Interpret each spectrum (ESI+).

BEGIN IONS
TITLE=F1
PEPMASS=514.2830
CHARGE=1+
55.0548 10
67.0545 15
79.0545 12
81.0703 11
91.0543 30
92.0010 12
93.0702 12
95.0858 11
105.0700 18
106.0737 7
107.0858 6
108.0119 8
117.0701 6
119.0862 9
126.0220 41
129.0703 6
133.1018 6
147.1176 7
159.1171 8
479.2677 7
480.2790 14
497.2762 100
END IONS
Tentative composition C26H44NO7S+. This scan alone may not settle the call. Retention 195 s. Energy setting: 53.
Fragment ions: 55.0548: C4H7+ | 67.0545: C5H7+ | 79.0545: C6H7+ | 81.0703: C6H9+ | 91.0543: C7H7+ | 93.0702: C7H9+ | 95.0858: C7H11+ | 105.0700: C8H9+ | 107.0858: C8H11+ | 108.0119: C2H6NO2S+ | 117.0701: C9H9+ | 119.0862: C9H11+ | 126.0220: C2H8NO3S+ | 129.0703: C10H9+ | 133.1018: C10H13+ | 147.1176: C11H15+ | 159.1171: C12H15+

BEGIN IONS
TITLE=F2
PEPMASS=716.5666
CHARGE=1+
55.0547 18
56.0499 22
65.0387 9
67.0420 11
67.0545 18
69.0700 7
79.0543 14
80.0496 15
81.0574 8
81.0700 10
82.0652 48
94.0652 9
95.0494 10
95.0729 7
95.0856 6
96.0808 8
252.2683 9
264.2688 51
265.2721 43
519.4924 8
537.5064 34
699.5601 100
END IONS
Tentative composition C40H78NO9+. Retention 106 s. Energy setting: 53.
Fragment ions: 55.0547: C4H7+ | 56.0499: C3H6N+ | 65.0387: C5H5+ | 67.0545: C5H7+ | 69.0700: C5H9+ | 79.0543: C6H7+ | 80.0496: C5H6N+ | 81.0700: C6H9+ | 82.0652: C5H8N+ | 94.0652: C6H8N+ | 95.0494: C6H7O+ | 95.0856: C7H11+ | 96.0808: C6H10N+ | 252.2683: C17H34N+ | 264.2688: C18H34N+ | 519.4924: C38H63+ (loss of C2H15NO9)

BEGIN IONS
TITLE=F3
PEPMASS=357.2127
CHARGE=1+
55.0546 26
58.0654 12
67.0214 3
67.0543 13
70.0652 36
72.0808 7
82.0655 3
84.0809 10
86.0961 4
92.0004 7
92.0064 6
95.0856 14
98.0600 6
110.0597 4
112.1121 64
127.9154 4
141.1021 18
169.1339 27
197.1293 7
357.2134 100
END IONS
Candidate ion formulas, none certain: C16H29N4O5+ (86% of fragment height). The first would be C16H28N4O5 as [M+H]+. Under C16H29N4O5+: peaks explained: 197.1293 C10H17N2O2+, 169.1339 C9H17N2O+, 141.1021 C7H13N2O+, 112.1121 C7H14N+, 110.0597 C6H8NO+, 98.0600 C5H8NO+, 95.0856 C7H11+, 86.0961 C5H12N+, 84.0809 C5H10N+, 82.0655 C5H8N+, 72.0808 C4H10N+, 70.0652 C4H8N+, 67.0543 C5H7+, 58.0654 C3H8N+, 55.0546 C4H7+. Retention 139 s. Energy setting: 53.

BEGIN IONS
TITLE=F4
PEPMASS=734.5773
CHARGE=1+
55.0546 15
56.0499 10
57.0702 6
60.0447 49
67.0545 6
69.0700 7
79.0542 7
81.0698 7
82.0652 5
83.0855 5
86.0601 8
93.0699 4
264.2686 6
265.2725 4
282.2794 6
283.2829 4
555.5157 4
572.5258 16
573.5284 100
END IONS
Tentative composition C40H80NO10+. Retention 135 s. Energy setting: 53.

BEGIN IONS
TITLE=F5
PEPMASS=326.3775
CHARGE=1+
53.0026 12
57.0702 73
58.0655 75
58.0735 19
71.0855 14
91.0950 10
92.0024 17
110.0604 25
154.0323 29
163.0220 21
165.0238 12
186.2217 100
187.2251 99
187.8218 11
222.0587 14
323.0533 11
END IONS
Likely Didecyl-dimethylammonium, CCCCCCCCCC[N+](C)(C)CCCCCCCCCC or a close isomer (C22H48N, [M]+). Some main peaks are unassigned, so the spectrum may be mixed. Retention 181 s. Energy setting: 53.

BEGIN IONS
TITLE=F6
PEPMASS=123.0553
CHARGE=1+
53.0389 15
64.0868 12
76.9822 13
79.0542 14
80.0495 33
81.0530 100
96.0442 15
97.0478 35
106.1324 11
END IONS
Composition C6H7N2O+; not identified further. Some main peaks are unassigned, so the spectrum may be mixed. Retention 119 s. Energy setting: 53.

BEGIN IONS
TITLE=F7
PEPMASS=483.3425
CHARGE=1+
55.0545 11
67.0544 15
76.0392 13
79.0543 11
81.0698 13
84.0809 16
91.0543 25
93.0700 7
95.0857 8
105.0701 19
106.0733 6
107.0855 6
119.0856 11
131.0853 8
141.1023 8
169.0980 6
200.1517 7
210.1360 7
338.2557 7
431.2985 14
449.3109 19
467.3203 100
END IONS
Tentative composition C26H47N2O6+. Retention 162 s. Energy setting: 53.

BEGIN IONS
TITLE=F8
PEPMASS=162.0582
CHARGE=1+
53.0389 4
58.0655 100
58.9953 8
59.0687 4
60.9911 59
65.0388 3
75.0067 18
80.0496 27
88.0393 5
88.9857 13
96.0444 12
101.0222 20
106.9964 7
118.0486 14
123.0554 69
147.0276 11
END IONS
Likely formula C6H11NO2S ([M+H]+, ion C6H12NO2S+). Some main peaks are unassigned, so the spectrum may be mixed. Retention 168 s. Energy setting: 53.

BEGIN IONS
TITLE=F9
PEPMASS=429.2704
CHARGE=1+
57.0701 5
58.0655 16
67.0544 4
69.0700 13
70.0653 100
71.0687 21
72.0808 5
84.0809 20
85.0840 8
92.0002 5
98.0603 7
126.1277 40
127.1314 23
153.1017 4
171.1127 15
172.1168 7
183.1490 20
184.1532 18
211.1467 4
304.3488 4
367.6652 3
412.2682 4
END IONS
Low-mass fragments fit 171.1127 C8H15N2O2+, 126.1277 C8H16N+, 98.0603 C5H8NO+, 84.0809 C5H10N+, 70.0653 C4H8N+, 69.0700 C5H9+, 58.0655 C3H8N+. Candidate ion formulas, none certain: C20H37N4O6+ (68% of fragment height). Retention 122 s. Energy setting: 53.

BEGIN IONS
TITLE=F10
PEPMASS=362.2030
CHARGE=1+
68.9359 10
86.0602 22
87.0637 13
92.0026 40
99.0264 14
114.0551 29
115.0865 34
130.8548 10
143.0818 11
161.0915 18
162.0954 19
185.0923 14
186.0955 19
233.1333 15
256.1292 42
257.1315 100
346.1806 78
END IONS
Tentative composition C14H28N5O6+. Retention 152 s. Energy setting: 53.

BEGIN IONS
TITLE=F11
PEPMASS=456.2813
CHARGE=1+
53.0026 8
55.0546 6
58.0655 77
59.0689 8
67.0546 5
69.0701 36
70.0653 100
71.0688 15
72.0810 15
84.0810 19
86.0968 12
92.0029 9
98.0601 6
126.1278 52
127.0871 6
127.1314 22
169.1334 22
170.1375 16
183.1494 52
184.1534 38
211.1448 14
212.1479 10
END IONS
Tentative composition C21H38N5O6+. The call may need more than this one scan. Retention 139 s. Energy setting: 53.
Fragment ions: 53.0026: C3HO+ | 55.0546: C4H7+ | 58.0655: C3H8N+ | 67.0546: C5H7+ | 69.0701: C5H9+ | 70.0653: C4H8N+ | 72.0810: C4H10N+ | 84.0810: C5H10N+ | 86.0968: C5H12N+ | 98.0601: C5H8NO+ | 126.1278: C8H16N+ | 127.0871: C6H11N2O+ | 169.1334: C9H17N2O+ | 183.1494: C10H19N2O+ | 211.1448: C11H19N2O2+

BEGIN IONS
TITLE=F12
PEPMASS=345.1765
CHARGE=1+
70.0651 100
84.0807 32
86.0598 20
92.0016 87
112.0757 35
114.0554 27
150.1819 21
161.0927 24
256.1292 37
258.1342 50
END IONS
Likely formula C14H24N4O6 ([M+H]+, ion C14H25N4O6+). Another ion of the same compound would help confirm this. Retention 152 s. Energy setting: 53.
Fragment ions: 70.0651: C4H8N+ | 84.0807: C5H10N+ | 86.0598: C4H8NO+ | 112.0757: C6H10NO+ | 114.0554: C5H8NO2+ | 161.0927: C6H13N2O3+ (loss of C8H12N2O3) | 256.1292: C11H18N3O4+ (loss of C3H7NO2) | 258.1342: C12H20NO5+ (loss of C2H5N3O)

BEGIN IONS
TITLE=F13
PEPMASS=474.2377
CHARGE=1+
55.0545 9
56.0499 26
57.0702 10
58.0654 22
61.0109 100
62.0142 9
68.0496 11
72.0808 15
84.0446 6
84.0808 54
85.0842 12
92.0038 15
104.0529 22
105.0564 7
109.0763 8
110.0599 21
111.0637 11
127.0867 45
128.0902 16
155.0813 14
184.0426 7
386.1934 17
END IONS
Low-mass fragments fit 155.0813 C7H11N2O2+, 127.0867 C6H11N2O+, 110.0599 C6H8NO+, 109.0763 C6H9N2+, 84.0808 C5H10N+, 84.0446 C4H6NO+, 72.0808 C4H10N+, 68.0496 C4H6N+, 58.0654 C3H8N+, 57.0702 C4H9+, 56.0499 C3H6N+, 55.0545 C4H7+. Candidate ion formulas, none certain: C20H36N5O6S+ (80% of fragment height). Retention 132 s. Energy setting: 53.

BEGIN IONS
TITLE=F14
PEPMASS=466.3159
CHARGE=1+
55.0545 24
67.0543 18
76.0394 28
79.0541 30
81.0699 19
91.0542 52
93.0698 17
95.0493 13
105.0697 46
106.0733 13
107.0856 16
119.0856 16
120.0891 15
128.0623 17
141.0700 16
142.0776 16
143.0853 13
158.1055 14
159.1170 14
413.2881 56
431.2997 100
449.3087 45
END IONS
Composition C26H44NO6+; not identified further. Retention 165 s. Energy setting: 53.
Fragment ions: 55.0545: C4H7+ | 67.0543: C5H7+ | 76.0394: C2H6NO2+ | 79.0541: C6H7+ | 81.0699: C6H9+ | 91.0542: C7H7+ | 93.0698: C7H9+ | 95.0493: C6H7O+ | 105.0697: C8H9+ | 107.0856: C8H11+ | 119.0856: C9H11+ | 128.0623: C10H8+• | 141.0700: C11H9+ | 142.0776: C11H10+• | 143.0853: C11H11+ | 159.1170: C12H15+

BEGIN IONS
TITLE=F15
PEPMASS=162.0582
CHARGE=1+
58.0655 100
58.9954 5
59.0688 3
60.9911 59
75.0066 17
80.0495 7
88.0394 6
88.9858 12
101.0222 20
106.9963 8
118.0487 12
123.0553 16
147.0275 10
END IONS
Likely formula C6H11NO2S ([M+H]+, ion C6H12NO2S+). Some main peaks are unassigned, so the spectrum may be mixed. Retention 175 s. Energy setting: 53.

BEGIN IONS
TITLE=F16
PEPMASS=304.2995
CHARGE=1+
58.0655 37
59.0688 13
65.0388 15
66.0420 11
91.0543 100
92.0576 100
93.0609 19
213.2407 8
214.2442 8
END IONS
Composition C21H38N+; not identified further. Retention 185 s. Energy setting: 53.
Fragment ions: 58.0655: C3H8N+ | 65.0388: C5H5+ | 91.0543: C7H7+

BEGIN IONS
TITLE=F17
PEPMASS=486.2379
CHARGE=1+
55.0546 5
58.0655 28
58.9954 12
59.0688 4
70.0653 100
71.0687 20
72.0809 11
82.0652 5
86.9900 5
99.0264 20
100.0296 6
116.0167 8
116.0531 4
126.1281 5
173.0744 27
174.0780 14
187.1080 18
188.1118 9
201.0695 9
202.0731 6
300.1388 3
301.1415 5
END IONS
Low-mass fragments fit 174.0780 C8H8N5+, 72.0809 C4H10N+, 70.0653 C4H8N+, 58.0655 C3H8N+, 55.0546 C4H7+. Candidate ion formulas, none certain: C21H36N5O6S+ (86% of fragment height). Retention 109 s. Energy setting: 53.

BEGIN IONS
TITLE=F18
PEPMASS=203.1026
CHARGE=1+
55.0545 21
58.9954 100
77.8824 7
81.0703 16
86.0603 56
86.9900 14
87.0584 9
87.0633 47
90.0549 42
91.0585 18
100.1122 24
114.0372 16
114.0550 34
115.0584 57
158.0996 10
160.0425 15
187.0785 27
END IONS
Tentative composition C8H15N2O4+. Some main peaks are unassigned, so the spectrum may be mixed. Retention 112 s. Energy setting: 53.

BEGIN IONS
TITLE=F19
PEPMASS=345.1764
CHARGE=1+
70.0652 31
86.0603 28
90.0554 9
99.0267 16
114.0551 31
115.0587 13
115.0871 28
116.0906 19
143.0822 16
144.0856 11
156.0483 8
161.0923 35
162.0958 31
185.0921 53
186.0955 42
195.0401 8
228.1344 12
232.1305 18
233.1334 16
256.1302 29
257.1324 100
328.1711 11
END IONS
Composition C14H25N4O6+; not identified further. Retention 148 s. Energy setting: 53.
Fragment ions: 70.0652: C4H8N+ | 86.0603: C4H8NO+ | 90.0554: C3H8NO2+ | 114.0551: C5H8NO2+ | 115.0871: C5H11N2O+ | 143.0822: C6H11N2O2+ | 161.0923: C6H13N2O3+ (loss of C8H12N2O3) | 185.0921: C8H13N2O3+ (loss of C6H12N2O3) | 228.1344: C10H18N3O3+ (loss of C4H7NO3) | 256.1302: C11H18N3O4+ (loss of C3H7NO2)

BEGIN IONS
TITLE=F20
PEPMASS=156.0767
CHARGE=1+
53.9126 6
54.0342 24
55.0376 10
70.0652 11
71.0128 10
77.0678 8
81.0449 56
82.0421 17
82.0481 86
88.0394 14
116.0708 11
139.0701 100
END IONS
Likely formula C6H9N3O2 ([M+H]+, ion C6H10N3O2+). Some main peaks are unassigned, so the spectrum may be mixed. Retention 182 s. Energy setting: 53.

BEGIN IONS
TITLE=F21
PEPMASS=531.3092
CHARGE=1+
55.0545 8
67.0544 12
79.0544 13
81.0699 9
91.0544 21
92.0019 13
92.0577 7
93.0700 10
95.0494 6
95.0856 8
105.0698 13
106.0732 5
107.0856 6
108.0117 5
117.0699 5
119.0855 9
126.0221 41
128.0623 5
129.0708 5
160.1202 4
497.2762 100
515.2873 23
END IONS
Tentative composition C26H47N2O7S+. Another ion of the same compound would help confirm this. Retention 178 s. Energy setting: 53.

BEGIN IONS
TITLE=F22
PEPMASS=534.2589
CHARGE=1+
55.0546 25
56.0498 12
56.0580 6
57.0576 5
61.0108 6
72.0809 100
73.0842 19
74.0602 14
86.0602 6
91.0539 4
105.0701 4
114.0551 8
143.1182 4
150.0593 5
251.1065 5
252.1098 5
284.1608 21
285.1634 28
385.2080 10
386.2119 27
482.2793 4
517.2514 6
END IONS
Tentative composition C22H40N5O8S+. Retention 128 s. Energy setting: 53.
Fragment ions: 55.0546: C4H7+ | 56.0498: C3H6N+ | 61.0108: C2H5S+ | 72.0809: C4H10N+ | 74.0602: C3H8NO+ | 86.0602: C4H8NO+ | 105.0701: C8H9+ | 114.0551: C5H8NO2+ | 143.1182: C7H15N2O+ | 150.0593: C5H12NO2S+ | 252.1098: C10H14N5O3+ | 284.1608: C13H22N3O4+ | 385.2080: C17H29N4O6+ (loss of C5H11NO2S) | 386.2119: C18H32N3O4S+ (loss of C4H8N2O4)

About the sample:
Instrument: Thermo Q Exactive Orbitrap
Preparation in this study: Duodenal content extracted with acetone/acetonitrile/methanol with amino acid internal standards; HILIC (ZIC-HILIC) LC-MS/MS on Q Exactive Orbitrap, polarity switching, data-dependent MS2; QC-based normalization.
Run details: run type: pooled QC; sample source: Quality Control; material: Duodenum; chromatography: HILIC; Merck SeQuant ZIC-HILIC (150 x 2.1 mm, 5 µm); treatment group: Quality Control
Data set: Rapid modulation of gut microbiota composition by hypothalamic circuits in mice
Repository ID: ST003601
